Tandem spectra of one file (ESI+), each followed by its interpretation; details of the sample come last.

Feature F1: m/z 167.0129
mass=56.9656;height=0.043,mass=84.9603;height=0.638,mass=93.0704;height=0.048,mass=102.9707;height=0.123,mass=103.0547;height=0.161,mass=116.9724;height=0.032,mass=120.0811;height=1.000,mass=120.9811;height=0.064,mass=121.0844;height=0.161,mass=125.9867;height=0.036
Formula: undetermined. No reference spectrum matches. Retention time: 10.6 min. Energy setting: 55.

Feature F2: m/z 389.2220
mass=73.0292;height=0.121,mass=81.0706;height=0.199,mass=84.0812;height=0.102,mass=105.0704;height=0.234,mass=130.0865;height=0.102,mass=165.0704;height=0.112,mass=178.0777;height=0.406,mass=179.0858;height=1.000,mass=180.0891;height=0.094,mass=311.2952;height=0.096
Small ions: 130.0865 C6H12NO2+, 105.0704 C8H9+, 84.0812 C5H10N+, 81.0706 C6H9+. Formula: undetermined. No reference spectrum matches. Retention time: 11.0 min. Energy setting: 55.

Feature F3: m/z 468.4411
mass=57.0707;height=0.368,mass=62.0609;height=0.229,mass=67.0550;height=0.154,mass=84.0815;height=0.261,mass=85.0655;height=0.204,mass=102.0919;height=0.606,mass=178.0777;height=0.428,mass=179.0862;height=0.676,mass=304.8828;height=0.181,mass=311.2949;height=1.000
Likely formula C29H57NO3 ([M+H]+, ion C29H58NO3+). Retention time: 11.4 min. Energy setting: 55.
Fragment ions: 57.0707 C4H9+; 62.0609 C2H8NO+; 67.0550 C5H7+; 84.0815 C5H10N+; 85.0655 C5H9O+; 102.0919 C5H12NO+; 311.2949 C20H39O2+ loss of C9H19NO

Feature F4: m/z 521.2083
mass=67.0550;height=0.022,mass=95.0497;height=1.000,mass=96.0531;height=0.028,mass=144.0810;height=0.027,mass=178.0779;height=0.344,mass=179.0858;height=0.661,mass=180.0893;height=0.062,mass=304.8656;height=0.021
Small ions: 95.0497 C6H7O+. Ranked ion formulas (unconfirmed): C20H33N4O12+ (80% of fragment height). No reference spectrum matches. Retention time: 11.1 min. Energy setting: 55.

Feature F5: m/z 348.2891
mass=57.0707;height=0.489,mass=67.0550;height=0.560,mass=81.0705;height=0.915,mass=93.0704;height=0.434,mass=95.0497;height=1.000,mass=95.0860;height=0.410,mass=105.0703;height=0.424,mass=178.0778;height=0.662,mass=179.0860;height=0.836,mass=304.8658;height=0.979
Best ion formula, uncertain: C22H38NO2+. Retention time: 11.1 min. Energy setting: 55.
Fragment ions: 57.0707 C4H9+; 67.0550 C5H7+; 81.0705 C6H9+; 93.0704 C7H9+; 95.0497 C6H7O+; 95.0860 C7H11+; 105.0703 C8H9+

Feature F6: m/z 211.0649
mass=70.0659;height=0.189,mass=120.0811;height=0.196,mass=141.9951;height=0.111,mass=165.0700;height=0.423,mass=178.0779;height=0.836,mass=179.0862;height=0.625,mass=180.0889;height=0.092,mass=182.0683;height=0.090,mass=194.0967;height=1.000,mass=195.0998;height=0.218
Small ions: 120.0811 C8H10N+. Formula: undetermined. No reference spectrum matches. The spectrum may be mixed. Retention time: 10.8 min. Energy setting: 55.

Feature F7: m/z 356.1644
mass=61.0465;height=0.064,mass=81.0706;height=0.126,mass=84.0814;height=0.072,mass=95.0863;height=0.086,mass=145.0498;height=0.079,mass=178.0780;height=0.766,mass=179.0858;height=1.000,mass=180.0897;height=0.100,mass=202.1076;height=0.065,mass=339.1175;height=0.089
Ranked ion formulas (unconfirmed): C24H22NO2+ (53% of fragment height). Under C24H22NO2+: assigned ions: 179.0858 C14H11+, 95.0863 C7H11+, 84.0814 C5H10N+, 81.0706 C6H9+. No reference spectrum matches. Retention time: 10.6 min. Energy setting: 55.

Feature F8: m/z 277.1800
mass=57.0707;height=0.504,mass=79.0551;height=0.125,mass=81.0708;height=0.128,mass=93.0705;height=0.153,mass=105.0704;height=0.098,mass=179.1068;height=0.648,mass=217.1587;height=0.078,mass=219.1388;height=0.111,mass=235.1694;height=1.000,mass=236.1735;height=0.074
Likely formula C17H24O3 ([M+H]+, ion C17H25O3+). Retention time: 11.2 min. Energy setting: 55.
Fragment ions: 57.0707 C4H9+; 79.0551 C6H7+ loss of C11H18O3; 81.0708 C6H9+ loss of C11H16O3; 93.0705 C7H9+ loss of C10H16O3; 105.0704 C8H9+ loss of C9H16O3; 179.1068 C11H15O2+ loss of C6H10O; 217.1587 C15H21O+ loss of C2H4O2; 219.1388 C14H19O2+ loss of C3H6O; 235.1694 C15H23O2+ loss of C2H2O
Ranked candidates for C17H24O3 [M+H]+: (2,6-ditert-butyl-4-formylphenyl) acetate, CC(=O)Oc1c(C(C)(C)C)cc(C=O)cc1C(C)(C)C: 38%; (2,4-ditert-butyl-6-formylphenyl) acetate, CC(=O)Oc1c(C=O)cc(C(C)(C)C)cc1C(C)(C)C: 5%; (3,6-ditert-butyl-2-formylphenyl) acetate, CC(=O)Oc1c(C(C)(C)C)ccc(C(C)(C)C)c1C=O: 3%; CC(=O)OC=C1C=C(C(C)(C)C)C(=O)C(C(C)(C)C)=C1: 3%; something else: 51%

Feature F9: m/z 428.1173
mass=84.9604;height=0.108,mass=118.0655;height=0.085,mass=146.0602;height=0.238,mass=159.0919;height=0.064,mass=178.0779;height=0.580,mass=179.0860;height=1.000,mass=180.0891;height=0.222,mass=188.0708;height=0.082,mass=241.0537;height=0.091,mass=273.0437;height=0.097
Small ions: 159.0919 C10H11N2+, 146.0602 C9H8NO+, 118.0655 C8H8N+. Formula: undetermined. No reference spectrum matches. Retention time: 11.1 min. Energy setting: 55.

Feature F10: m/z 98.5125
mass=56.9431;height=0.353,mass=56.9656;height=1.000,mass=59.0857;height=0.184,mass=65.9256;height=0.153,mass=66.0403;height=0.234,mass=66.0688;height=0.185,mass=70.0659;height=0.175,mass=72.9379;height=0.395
Formula: undetermined. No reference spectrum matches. Retention time: 11.4 min. Energy setting: 55.

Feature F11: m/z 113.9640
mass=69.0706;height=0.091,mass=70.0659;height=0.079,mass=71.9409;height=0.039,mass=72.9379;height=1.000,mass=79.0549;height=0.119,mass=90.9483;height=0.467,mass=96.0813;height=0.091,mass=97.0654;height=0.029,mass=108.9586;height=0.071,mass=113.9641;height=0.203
Likely iron adduct ion: FeC2H4NO+. Retention time: 10.6 min. Energy setting: 55.

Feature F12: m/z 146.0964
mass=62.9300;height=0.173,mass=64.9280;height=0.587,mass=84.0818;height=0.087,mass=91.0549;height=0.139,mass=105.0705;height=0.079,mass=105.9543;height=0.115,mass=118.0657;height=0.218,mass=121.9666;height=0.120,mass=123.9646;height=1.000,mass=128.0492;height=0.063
The ion is C10H12N+. This ion alone may not settle the call. Some main peaks are unassigned, so the spectrum may be mixed. Retention time: 11.1 min. Energy setting: 55.

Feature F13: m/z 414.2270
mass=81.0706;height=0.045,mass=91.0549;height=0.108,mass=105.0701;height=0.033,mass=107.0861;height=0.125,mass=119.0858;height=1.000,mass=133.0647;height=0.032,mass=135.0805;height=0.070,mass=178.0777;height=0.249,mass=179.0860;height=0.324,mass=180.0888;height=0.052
Best ion formula, uncertain: C24H32NO5+. Retention time: 11.1 min. Energy setting: 55.
Fragment ions: 81.0706 C6H9+; 91.0549 C7H7+; 107.0861 C8H11+; 119.0858 C9H11+; 135.0805 C9H11O+; 178.0777 C14H10+•; 179.0860 C14H11+

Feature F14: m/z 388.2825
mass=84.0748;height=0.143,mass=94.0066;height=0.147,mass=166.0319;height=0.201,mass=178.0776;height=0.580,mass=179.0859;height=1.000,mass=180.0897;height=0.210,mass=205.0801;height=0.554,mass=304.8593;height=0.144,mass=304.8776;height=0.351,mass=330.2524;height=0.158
The ion is C22H39NNaO3+. This ion alone may not settle the call. Retention time: 11.4 min. Energy setting: 55.

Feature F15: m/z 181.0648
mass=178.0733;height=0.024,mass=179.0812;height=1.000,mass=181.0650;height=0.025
Likely formula C13H8O ([M+H]+, ion C13H9O+). Some main peaks are unassigned, so the spectrum may be mixed. The spectrum may be mixed. Retention time: 11.1 min. Energy setting: 55.

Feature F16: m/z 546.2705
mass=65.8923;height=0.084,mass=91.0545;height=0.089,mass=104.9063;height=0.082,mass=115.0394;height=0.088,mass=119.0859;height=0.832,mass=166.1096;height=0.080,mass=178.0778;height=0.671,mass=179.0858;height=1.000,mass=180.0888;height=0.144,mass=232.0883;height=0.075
Small ions: 166.1096 C7H12N5+, 119.0859 C9H11+, 115.0394 C5H7O3+, 91.0545 C7H7+. Formula: undetermined. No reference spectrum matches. Retention time: 10.5 min. Energy setting: 55.

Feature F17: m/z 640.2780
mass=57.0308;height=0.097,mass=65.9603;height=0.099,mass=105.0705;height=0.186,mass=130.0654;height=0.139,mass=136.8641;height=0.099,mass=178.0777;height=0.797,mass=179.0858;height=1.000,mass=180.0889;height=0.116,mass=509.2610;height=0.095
Small ions: 130.0654 C9H8N+, 105.0705 C8H9+. Formula: undetermined. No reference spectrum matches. Retention time: 11.0 min. Energy setting: 55.

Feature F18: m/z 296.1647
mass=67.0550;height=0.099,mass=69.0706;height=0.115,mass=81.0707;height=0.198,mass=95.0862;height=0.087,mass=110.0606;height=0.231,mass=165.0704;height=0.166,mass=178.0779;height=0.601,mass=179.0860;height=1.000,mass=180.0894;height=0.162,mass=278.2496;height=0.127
Likely formula C19H21NO2 ([M+H]+, ion C19H22NO2+). Retention time: 11.3 min. Energy setting: 55.
Fragment ions: 67.0550 C5H7+; 69.0706 C5H9+; 81.0707 C6H9+; 95.0862 C7H11+; 110.0606 C6H8NO+ loss of C13H14O; 165.0704 C13H9+ loss of C6H13NO2; 178.0779 C14H10+•; 179.0860 C14H11+ loss of C5H11NO2

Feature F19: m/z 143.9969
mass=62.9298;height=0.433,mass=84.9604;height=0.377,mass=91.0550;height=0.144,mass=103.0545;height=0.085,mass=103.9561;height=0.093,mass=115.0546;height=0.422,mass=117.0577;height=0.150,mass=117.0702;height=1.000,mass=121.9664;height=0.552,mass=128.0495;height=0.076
Formula: undetermined. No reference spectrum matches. The spectrum may be mixed. Retention time: 10.7 min. Energy setting: 55.

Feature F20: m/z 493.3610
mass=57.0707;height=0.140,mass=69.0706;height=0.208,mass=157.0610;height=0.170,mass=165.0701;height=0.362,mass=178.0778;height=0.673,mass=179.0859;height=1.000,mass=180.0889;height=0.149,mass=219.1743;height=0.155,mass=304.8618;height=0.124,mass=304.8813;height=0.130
Small ions: 157.0610 C6H9N2O3+, 69.0706 C5H9+. Formula: undetermined. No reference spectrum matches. Retention time: 11.2 min. Energy setting: 55.

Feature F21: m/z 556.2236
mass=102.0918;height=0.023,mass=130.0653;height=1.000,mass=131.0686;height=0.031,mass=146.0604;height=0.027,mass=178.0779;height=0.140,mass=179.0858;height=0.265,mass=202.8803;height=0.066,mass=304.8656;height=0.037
Best ion formula, uncertain: C35H30N3O4+. Retention time: 10.7 min. Energy setting: 55.
Fragment ions: 130.0653 C9H8N+; 178.0779 C14H10+•; 179.0858 C14H11+

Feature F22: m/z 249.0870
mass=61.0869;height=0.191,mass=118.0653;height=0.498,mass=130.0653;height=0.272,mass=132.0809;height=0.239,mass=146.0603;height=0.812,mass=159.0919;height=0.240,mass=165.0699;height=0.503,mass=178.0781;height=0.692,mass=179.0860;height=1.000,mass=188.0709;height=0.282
Best ion formula, uncertain: C12H13N2O4+. Some main peaks are unassigned, so the spectrum may be mixed. Retention time: 11.4 min. Energy setting: 55.

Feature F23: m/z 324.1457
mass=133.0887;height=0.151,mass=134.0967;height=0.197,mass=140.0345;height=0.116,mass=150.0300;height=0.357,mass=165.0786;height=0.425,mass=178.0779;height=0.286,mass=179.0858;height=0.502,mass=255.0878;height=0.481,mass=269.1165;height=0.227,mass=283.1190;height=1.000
Best ion formula, uncertain: C17H18N5O2+. Retention time: 10.6 min. Energy setting: 55.
Fragment ions: 134.0967 C9H12N+ loss of C8H6N4O2; 150.0300 C6H4N3O2+ loss of C11H14N2; 165.0786 C7H9N4O+ loss of C10H9NO; 178.0779 C14H10+•; 179.0858 C14H11+ loss of C3H7N5O2; 255.0878 C13H11N4O2+ loss of C4H7N; 269.1165 C15H15N3O2+•

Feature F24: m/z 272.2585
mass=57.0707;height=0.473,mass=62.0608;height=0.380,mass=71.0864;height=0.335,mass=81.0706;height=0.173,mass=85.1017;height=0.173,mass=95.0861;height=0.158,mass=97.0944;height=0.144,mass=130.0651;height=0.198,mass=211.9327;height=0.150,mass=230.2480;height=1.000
Likely formula C16H33NO2 ([M+H]+, ion C16H34NO2+). Retention time: 11.1 min. Energy setting: 55.
Fragment ions: 57.0707 C4H9+; 62.0608 C2H8NO+; 71.0864 C5H11+; 81.0706 C6H9+ loss of C10H25NO2; 85.1017 C6H13+ loss of C10H21NO2; 95.0861 C7H11+ loss of C9H23NO2; 230.2480 C14H32NO+ loss of C2H2O
Ranked candidates: Myristoyl Ethanolamide, CCCCCCCCCCCCCC(=O)NCCO as [M+H]+: 36%; Dodecyl methacrylate, C=C(C)C(=O)OCCCCCCCCCCCC as [M+NH4]+: 3%; something else: 61%

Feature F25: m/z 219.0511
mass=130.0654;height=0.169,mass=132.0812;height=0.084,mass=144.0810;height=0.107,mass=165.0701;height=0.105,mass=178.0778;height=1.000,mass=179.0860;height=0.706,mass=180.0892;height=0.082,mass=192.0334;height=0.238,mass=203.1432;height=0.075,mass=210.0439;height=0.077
Formula: undetermined. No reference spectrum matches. Retention time: 10.6 min. Energy setting: 55.

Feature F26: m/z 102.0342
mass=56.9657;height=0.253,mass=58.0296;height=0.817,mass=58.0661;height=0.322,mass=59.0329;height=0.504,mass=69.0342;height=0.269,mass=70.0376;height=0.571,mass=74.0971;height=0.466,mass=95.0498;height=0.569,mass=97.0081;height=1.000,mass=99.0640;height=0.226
Formula: undetermined. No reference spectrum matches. Retention time: 10.7 min. Energy setting: 55.

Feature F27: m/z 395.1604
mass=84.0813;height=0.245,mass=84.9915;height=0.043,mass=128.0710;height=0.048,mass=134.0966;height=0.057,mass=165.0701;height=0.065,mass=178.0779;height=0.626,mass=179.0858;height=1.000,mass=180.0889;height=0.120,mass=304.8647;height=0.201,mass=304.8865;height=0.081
Best ion formula, uncertain: C22H23N2O5+. Retention time: 11.0 min. Energy setting: 55.
Fragment ions: 84.0813 C5H10N+; 84.9915 C3HO3+; 128.0710 C6H10NO2+; 134.0966 C9H12N+; 165.0701 C13H9+; 178.0779 C14H10+•; 179.0858 C14H11+
Ranked candidates for C22H22N2O5 [M+H]+: O=C(O)CN1CCCC(NC(=O)OCC2c3ccccc3-c3ccccc32)C1=O: 16%; COC(c1ccccc1)(c1ccccc1)C(Oc1nc(C)cc(CO)n1)C(=O)O: 7%; O=C(O)CNC(=O)C1CCCN1C(=O)OCC1c2ccccc2-c2ccccc21: 5%; something else: 72%

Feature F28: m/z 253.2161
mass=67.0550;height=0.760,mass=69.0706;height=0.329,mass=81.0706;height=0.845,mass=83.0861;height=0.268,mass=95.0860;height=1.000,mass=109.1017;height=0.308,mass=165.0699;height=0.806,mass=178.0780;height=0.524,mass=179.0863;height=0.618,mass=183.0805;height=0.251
The ion is C16H29O2+. This scan alone may not settle the call. Retention time: 11.3 min. Energy setting: 55.
Fragment ions: 67.0550 C5H7+ loss of C11H22O2; 69.0706 C5H9+ loss of C11H20O2; 81.0706 C6H9+ loss of C10H20O2; 83.0861 C6H11+ loss of C10H18O2; 95.0860 C7H11+ loss of C9H18O2; 109.1017 C8H13+ loss of C8H16O2

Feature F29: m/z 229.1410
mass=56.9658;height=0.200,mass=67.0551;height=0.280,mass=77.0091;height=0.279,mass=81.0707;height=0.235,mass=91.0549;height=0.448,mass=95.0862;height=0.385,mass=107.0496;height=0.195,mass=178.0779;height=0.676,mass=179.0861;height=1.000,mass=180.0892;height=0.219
Formula: undetermined. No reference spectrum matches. Retention time: 11.3 min. Energy setting: 55.

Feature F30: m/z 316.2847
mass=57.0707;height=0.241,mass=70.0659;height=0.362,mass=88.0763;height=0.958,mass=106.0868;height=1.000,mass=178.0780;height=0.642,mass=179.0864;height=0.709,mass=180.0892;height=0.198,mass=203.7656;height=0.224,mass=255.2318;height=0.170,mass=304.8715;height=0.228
Likely formula C18H37NO3 ([M+H]+, ion C18H38NO3+). Likely class: Fatty Acyls. The spectrum may be mixed. Retention time: 10.8 min. Energy setting: 55.
Fragment ions: 57.0707 C4H9+; 70.0659 C4H8N+; 88.0763 C4H10NO+; 106.0868 C4H12NO2+
Ranked candidates for C18H37NO3 [M+H]+: N,N-bis(2-hydroxyethyl)tetradecanamide, CCCCCCCCCCCCCC(=O)N(CCO)CCO: 21%; something else: 79%

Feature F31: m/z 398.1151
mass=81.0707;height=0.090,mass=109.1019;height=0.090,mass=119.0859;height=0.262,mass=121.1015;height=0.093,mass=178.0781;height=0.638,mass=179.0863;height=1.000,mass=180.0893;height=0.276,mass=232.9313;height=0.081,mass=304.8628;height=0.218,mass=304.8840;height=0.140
Likely formula C23H21NO3 ([M+K]+, ion C23H21KNO3+). Likely class: Fluorenes. This ion alone may not settle the call. Retention time: 10.8 min. Energy setting: 55.
Fragment ions: 81.0707 C6H9+; 109.1019 C8H13+; 119.0859 C9H11+; 121.1015 C9H13+; 178.0781 C14H10+•; 179.0863 C14H11+

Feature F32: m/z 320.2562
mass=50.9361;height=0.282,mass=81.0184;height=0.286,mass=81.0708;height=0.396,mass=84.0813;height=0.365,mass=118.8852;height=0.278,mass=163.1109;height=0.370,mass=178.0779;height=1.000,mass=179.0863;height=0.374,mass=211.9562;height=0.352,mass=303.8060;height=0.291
The ion is C18H35NNaO2+. This ion alone may not settle the call. Some main peaks are unassigned, so the spectrum may be mixed. Retention time: 11.4 min. Energy setting: 55.

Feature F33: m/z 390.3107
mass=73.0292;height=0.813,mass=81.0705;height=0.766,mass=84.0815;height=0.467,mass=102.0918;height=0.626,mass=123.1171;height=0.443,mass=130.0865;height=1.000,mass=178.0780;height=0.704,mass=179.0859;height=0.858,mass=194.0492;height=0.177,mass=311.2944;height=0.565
Small ions: 130.0865 C6H12NO2+, 123.1171 C9H15+, 102.0918 C5H12NO+, 84.0815 C5H10N+, 81.0705 C6H9+. Formula: undetermined. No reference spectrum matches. Retention time: 10.6 min. Energy setting: 55.

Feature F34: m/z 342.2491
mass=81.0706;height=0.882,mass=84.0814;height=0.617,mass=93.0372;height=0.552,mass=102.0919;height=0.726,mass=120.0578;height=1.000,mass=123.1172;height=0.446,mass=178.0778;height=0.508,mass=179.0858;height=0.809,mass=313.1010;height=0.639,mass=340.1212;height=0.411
Small ions: 123.1172 C9H15+, 102.0919 C5H12NO+, 84.0814 C5H10N+, 81.0706 C6H9+. Formula: undetermined. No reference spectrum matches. Retention time: 10.7 min. Energy setting: 55.

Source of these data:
Sample origin: Bacteroides thetaiotaomicron
Acquired on: Thermo Q-Exactive HF
Study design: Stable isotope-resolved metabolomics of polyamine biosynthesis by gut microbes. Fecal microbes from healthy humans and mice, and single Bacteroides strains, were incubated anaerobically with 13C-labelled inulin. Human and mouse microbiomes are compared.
Strain: ATCC 29148
Material: microbial cells
Method: Fmoc-derivatization-LC-HRMS
Time: 24 h
Treatment: 13C-labelled inulin tracer
Project: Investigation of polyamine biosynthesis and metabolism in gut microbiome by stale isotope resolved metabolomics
